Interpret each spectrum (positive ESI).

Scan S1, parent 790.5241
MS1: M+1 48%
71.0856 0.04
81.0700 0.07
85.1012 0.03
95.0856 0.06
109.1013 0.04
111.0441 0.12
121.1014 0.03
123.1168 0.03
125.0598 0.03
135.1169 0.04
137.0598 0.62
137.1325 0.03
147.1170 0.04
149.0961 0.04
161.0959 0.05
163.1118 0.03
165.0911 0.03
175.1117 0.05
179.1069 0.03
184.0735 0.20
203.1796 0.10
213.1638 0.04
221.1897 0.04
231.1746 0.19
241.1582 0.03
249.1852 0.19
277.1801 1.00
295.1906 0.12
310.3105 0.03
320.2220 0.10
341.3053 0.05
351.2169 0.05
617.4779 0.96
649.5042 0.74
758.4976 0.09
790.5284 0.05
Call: Ion formula probably C41H77NO11P+. Class: Glycerophospholipids. RT 3.6 min. Energy setting: 30.

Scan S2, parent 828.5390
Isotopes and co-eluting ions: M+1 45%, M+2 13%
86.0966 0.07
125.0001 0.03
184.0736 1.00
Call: Probably PC 36:5;O3, C44H78NO11P, as [M+H]+. RT 3.6 min. Energy setting: 30.

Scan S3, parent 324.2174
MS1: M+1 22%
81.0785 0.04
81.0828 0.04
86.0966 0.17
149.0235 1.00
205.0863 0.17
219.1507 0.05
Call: Likely Dipentyl phthalate, CCCCCOC(=O)c1ccccc1C(=O)OCCCCC or a close isomer (C18H26O4, [M+NH4]+). Class: Benzene and substituted derivatives. RT 3.6 min. Energy setting: 30.

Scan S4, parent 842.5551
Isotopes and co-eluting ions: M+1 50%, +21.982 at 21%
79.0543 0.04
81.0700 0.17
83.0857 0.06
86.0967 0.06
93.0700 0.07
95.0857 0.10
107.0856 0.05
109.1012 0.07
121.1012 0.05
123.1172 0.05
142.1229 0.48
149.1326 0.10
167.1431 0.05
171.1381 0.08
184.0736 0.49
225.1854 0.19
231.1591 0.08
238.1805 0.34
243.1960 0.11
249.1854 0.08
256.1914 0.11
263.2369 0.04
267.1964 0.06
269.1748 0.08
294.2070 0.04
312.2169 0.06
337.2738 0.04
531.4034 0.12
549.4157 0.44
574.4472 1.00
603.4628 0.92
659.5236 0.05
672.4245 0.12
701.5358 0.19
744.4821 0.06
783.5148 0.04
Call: Losses from the precursor: C2H8NO4P to 701.5358. Low-mass fragments fit 171.1381 C10H19O2+, 149.1326 C11H17+, 142.1229 C8H16NO+, 109.1012 C8H13+, 95.0857 C7H11+, 93.0700 C7H9+, 83.0857 C6H11+, 81.0700 C6H9+. RT 3.6 min. Energy setting: 30.

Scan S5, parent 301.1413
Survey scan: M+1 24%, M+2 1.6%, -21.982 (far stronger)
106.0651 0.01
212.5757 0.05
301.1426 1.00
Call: The ion is C16H22NaO4+. This ion alone may not settle the call. RT 3.6 min. Energy setting: 30.

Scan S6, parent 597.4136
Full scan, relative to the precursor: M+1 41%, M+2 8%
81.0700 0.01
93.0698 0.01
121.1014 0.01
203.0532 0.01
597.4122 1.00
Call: Ion formula probably C35H58NaO6+. A better scan would help confirm this. RT 3.6 min. Energy setting: 30.
Chance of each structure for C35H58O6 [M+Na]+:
0.10 Clerosterol glucoside, C=C(C)C(CC)CCC(C)C1CCC2C3CC=C4CC(OC5OC(CO)C(O)C(O)C5O)CCC4(C)C3CCC12C
0.90 other

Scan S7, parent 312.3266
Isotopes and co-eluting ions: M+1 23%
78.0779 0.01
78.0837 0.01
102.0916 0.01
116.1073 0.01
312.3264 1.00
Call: The ion is C20H42NO+. A better scan would help confirm this. RT 3.6 min. Energy setting: 30.

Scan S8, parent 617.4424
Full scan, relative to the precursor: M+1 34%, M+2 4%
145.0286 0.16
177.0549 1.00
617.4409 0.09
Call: Peaks explained: 177.0549 C10H9O3+, 145.0286 C9H5O2+. Tentatively COc1cc(C=CC(=O)OCC2COC(=O)CCCCCCCCCCCCCCCCCCCCCCCO2)ccc1O or a related isomer (C37H60O7, [M+H]+). RT 3.6 min. Energy setting: 30.
Chance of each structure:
0.32 COc1cc(C=CC(=O)OCC2COC(=O)CCCCCCCCCCCCCCCCCCCCCCCO2)ccc1O as [M+H]+
0.09 COc1cc(C=CC(=O)OCCCCCCCCCCCCCCCCCCCCCCCC(=O)OCC(O)CO)ccc1O as [M+H-H2O]+
0.59 other

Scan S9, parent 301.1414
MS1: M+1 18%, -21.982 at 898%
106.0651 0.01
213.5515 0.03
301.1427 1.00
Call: The ion is C16H22NaO4+. This ion alone may not settle the call. RT 3.7 min. Energy setting: 30.

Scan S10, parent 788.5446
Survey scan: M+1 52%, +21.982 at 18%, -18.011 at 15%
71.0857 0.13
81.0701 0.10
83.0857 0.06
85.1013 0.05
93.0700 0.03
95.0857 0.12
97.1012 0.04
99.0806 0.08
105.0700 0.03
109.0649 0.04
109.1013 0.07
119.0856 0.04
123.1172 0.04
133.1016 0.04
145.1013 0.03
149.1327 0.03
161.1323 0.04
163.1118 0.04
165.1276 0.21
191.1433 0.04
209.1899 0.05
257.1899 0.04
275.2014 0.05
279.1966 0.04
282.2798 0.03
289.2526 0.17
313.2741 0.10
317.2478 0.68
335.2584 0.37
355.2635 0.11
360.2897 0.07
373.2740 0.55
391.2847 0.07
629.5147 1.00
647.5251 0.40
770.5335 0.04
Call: Ion formula probably C42H79NO10P+. Class: Glycerophospholipids. RT 3.7 min. Energy setting: 30.

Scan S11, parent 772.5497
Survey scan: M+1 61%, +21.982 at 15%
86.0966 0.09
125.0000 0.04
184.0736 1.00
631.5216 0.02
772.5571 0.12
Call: Probably PC 34:3;O, C42H78NO9P, as [M+H]+. RT 3.7 min. Energy setting: 30.

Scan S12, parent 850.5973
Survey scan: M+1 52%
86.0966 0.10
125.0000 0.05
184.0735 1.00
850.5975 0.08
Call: Likely formula C48H84NO9P ([M+H]+, ion C48H85NO9P+). Class: Glycerophospholipids. RT 3.7 min. Energy setting: 30.

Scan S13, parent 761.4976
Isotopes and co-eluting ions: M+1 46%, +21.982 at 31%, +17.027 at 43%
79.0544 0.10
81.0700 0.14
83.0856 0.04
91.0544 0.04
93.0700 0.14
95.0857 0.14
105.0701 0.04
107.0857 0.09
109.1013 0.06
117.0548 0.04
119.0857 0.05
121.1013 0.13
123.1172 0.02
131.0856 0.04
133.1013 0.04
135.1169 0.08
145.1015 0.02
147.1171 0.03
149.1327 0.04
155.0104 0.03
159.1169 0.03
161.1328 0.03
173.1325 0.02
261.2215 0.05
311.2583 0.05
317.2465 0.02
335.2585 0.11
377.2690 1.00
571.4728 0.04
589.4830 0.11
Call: Ion formula probably C40H74O11P+. RT 3.7 min. Energy setting: 30.

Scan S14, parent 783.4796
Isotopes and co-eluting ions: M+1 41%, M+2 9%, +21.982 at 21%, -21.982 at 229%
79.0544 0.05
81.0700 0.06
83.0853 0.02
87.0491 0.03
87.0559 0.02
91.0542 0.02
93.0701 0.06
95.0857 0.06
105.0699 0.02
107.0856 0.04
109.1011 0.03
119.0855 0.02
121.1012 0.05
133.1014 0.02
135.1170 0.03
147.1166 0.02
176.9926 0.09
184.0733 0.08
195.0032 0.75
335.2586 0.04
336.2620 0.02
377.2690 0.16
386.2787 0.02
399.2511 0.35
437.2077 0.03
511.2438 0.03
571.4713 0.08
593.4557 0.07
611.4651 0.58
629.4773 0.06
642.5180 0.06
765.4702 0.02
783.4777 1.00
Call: Assigned ions: 377.2690 C23H37O4+, 195.0032 C3H9NaO6P+, 176.9926 C3H7NaO5P+, 93.0701 C7H9+. Ion formula probably C40H73NaO11P+. RT 3.7 min. Energy setting: 30.

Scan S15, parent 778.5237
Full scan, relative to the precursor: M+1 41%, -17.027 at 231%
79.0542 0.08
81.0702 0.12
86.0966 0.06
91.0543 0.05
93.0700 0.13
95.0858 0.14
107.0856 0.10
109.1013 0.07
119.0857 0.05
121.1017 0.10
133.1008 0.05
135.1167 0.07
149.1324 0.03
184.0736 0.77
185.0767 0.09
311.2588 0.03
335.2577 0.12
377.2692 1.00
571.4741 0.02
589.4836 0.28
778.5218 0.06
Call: Ion formula probably C40H77NO11P+. This ion alone may not settle the call. RT 3.7 min. Energy setting: 30.

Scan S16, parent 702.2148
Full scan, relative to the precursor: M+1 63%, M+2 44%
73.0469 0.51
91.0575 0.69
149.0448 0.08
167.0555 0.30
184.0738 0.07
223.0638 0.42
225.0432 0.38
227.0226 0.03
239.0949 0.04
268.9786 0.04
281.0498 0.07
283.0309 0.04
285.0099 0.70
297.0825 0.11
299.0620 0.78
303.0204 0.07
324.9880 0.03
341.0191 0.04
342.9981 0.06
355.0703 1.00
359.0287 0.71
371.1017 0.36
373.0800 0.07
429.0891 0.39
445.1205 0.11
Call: Likely siloxane background ion. RT 3.7 min. Energy setting: 30.

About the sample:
Source: Arabidopsis thaliana
MS platform: Thermo Q Exactive HF hybrid Orbitrap
Method: lipidomics, CSH C18, positive mode
Material: plant tissue
Title: Arabidopsis Nit1 knockout metabolomics
Accession: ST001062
